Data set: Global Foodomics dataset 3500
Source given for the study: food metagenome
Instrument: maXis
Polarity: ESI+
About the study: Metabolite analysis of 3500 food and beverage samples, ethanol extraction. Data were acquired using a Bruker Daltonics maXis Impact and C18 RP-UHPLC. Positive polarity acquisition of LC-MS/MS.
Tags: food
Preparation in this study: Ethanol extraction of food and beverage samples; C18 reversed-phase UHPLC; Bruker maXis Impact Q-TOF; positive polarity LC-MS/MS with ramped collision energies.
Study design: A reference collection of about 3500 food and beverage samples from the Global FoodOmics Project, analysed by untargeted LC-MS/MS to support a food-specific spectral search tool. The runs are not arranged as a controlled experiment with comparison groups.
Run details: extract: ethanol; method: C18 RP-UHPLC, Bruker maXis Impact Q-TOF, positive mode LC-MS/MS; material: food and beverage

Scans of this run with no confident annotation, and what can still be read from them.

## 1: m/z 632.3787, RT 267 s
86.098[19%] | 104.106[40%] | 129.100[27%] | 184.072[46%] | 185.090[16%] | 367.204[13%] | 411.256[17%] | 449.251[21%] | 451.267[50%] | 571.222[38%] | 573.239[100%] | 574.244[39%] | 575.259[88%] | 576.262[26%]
Unknown.

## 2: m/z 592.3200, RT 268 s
86.096[5%] C5H12N+ | 104.107[12%] C5H14NO+ | 146.981[11%] C2H5NaO4P+ | 184.072[44%] | 407.240[5%] | 409.254[100%] | 410.257[23%] | 411.264[5%] | 531.229[17%] | 533.247[48%] C23H43NaO10P+ (loss of C3H9N) | 534.251[12%] | 576.328[6%] | 590.303[7%] | 592.322[31%] C26H52NNaO10P+ (precursor)
A weak lead: LPC 18:1;O3, C26H52NO10P, [M+Na]+. Another ion of the same compound would help confirm this. Confidence 0.70.

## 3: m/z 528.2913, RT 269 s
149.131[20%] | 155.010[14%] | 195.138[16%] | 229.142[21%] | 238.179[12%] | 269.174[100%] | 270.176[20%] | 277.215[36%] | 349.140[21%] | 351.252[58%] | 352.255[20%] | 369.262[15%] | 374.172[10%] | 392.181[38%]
No annotation.
